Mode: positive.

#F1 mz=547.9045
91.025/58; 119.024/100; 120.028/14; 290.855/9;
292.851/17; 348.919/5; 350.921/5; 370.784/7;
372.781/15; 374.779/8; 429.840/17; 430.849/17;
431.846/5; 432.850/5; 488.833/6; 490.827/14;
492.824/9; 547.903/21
Reads as inorganic or metal-containing ion. (p = 0.80). Retention time: 2.3 min.

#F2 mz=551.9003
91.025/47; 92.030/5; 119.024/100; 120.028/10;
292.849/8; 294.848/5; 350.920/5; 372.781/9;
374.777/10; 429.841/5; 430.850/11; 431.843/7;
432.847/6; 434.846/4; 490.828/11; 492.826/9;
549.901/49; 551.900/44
Reads as inorganic or metal-containing ion. (p = 0.80). Retention time: 2.3 min.

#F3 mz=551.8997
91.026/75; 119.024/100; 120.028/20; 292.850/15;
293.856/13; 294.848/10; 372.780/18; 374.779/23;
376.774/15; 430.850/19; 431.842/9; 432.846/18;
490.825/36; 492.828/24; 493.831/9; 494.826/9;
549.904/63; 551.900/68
Reads as inorganic or metal-containing ion. (p = 0.80). Retention time: 2.8 min.

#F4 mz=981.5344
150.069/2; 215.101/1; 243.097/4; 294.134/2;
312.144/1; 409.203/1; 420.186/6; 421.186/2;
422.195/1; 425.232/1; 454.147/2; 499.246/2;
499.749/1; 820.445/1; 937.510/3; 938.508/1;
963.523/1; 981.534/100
No confident match or formula. Retention time: 3.1 min.

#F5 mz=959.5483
150.070/18; 181.116/8; 209.110/26; 274.131/9;
308.151/33; 326.160/38; 327.165/9; 339.182/9;
386.200/100; 387.203/28; 420.186/11; 439.251/42;
644.010/17; 800.460/15; 842.421/9; 941.487/11;
941.537/19 "C47H73N8O12+ (H2O lost)"; 942.540/10
Best ion formula, uncertain: C47H75N8O13+. (p = 0.53). Retention time: 3.1 min.

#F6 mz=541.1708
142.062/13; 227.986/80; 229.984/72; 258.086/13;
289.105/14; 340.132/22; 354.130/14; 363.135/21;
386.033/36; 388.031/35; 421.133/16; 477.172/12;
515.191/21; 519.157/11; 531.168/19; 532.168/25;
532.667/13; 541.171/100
Formula candidates: C23H29N2O13+ 0.09. Retention time: 3.1 min.

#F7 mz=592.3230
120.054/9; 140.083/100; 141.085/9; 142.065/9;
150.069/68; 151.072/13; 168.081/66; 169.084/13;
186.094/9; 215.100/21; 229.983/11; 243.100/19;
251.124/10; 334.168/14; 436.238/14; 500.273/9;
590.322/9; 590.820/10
No annotation. Retention time: 3.2 min.

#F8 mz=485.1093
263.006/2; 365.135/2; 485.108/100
Best ion formula, uncertain: C22H22NaO11+. This scan alone may not settle the call. Retention time: 6.4 min.

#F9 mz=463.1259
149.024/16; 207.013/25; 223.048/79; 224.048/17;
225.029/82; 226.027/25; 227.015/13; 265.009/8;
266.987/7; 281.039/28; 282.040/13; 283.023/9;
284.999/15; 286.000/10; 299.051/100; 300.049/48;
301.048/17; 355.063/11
Best ion formula, uncertain: C22H23O11+. This ion alone may not settle the call. Much of the strong signal is not assigned to this ion. Retention time: 6.4 min.

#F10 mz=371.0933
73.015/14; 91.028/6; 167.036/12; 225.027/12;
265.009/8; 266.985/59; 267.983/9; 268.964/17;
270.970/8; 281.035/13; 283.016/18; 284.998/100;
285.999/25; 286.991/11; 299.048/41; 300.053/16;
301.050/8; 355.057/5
Reads as iron adduct ion (FeC14H23N2O6+). This scan alone may not settle the call. (p = 0.73). Retention time: 7.2 min.

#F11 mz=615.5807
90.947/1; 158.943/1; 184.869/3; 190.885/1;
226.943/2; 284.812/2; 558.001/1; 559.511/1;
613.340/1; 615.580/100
Reads as inorganic or metal-containing ion. This scan alone may not settle the call. (p = 0.78). Retention time: 9.2 min.

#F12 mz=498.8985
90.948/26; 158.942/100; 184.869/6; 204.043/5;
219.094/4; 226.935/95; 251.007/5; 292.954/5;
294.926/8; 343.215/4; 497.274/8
Reads as inorganic or metal-containing ion. (p = 0.80). Retention time: 10.0 min.

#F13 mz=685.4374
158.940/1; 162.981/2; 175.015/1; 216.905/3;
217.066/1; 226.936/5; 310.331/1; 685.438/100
Best ion formula, uncertain: C42H63NaO4P+. This ion alone may not settle the call. Retention time: 10.1 min.

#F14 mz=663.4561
90.949/6; 158.942/22; 226.936/31; 307.098/4;
362.912/4; 383.131/10; 439.200/29 "C26H32O4P+"; 440.194/4;
495.262/100 "C30H40O4P+"; 496.268/39; 497.262/6; 551.325/73 "C34H48O4P+";
552.325/20; 553.343/4; 607.391/40 "C38H56O4P+ (C4H8 lost)"; 608.395/12;
660.639/4; 663.459/24 "precursor"
Likely Tris(2,4-di-tert-butylphenyl)phosphate, CC(C)(C)c1ccc(OP(=O)(Oc2ccc(C(C)(C)C)cc2C(C)(C)C)Oc2ccc(C(C)(C)C)cc2C(C)(C)C)c(C(C)(C)C)c1 (C42H63O4P, [M+H]+). (p = 0.81). Retention time: 10.1 min.
Structure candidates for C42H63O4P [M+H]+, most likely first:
0.81 Tris(2,4-di-tert-butylphenyl)phosphate, CC(C)(C)c1ccc(OP(=O)(Oc2ccc(C(C)(C)C)cc2C(C)(C)C)Oc2ccc(C(C)(C)C)cc2C(C)(C)C)c(C(C)(C)C)c1
0.19 none of these

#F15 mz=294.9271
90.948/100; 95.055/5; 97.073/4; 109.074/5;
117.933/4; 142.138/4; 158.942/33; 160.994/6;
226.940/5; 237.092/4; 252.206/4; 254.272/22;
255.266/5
Reads as inorganic or metal-containing ion. (p = 0.80). Retention time: 10.3 min.

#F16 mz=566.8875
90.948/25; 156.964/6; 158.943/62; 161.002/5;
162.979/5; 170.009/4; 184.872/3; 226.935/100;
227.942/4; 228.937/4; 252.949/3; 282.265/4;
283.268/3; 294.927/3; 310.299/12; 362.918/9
Reads as inorganic or metal-containing ion. (p = 0.80). Retention time: 10.4 min.

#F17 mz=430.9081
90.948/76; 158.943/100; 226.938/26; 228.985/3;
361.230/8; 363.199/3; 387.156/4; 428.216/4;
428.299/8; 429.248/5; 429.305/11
Reads as inorganic or metal-containing ion. (p = 0.80). Retention time: 10.5 min.

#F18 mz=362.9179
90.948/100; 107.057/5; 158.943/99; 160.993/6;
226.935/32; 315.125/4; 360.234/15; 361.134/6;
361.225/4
Reads as inorganic or metal-containing ion. (p = 0.80). Retention time: 10.5 min.

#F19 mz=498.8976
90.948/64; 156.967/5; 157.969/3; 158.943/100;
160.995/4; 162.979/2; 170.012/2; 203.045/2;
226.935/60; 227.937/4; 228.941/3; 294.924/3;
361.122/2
Reads as inorganic or metal-containing ion. (p = 0.80). Retention time: 10.6 min.

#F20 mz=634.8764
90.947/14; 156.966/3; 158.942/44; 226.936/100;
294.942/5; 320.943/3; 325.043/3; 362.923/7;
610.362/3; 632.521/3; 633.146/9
Reads as inorganic or metal-containing ion. (p = 0.80). Retention time: 10.7 min.

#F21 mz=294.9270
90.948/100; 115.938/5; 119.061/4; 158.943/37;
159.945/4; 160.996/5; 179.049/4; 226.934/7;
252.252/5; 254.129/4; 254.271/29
Reads as inorganic or metal-containing ion. (p = 0.80). Retention time: 10.8 min.

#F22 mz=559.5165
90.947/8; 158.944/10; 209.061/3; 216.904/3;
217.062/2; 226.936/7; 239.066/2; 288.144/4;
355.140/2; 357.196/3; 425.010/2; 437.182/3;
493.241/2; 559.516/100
Reads as inorganic or metal-containing ion. This scan alone may not settle the call. (p = 0.78). Retention time: 10.9 min.

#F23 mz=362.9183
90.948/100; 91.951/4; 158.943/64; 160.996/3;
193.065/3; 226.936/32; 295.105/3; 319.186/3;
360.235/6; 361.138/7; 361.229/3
Reads as inorganic or metal-containing ion. (p = 0.80). Retention time: 11.0 min.

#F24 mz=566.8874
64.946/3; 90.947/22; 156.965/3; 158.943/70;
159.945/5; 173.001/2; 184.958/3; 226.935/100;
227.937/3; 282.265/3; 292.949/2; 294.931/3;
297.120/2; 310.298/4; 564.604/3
Reads as inorganic or metal-containing ion. (p = 0.80). Retention time: 11.0 min.

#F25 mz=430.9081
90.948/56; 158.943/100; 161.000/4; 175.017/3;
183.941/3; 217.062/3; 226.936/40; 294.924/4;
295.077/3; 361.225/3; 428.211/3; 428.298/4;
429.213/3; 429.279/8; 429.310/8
Reads as inorganic or metal-containing ion. (p = 0.80). Retention time: 11.1 min.

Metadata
Organism listed for the study: Rivulariaceae
Acquired on: maXis
Study design: Extracts and solid-phase extraction (SPE) fractions of cyanobacteria (Rivulariaceae) were analysed by LC-MS/MS for molecular networking. The runs include crude extracts, SPE fractions, methanol blanks and QC samples; no treatment comparison is designed.
Method: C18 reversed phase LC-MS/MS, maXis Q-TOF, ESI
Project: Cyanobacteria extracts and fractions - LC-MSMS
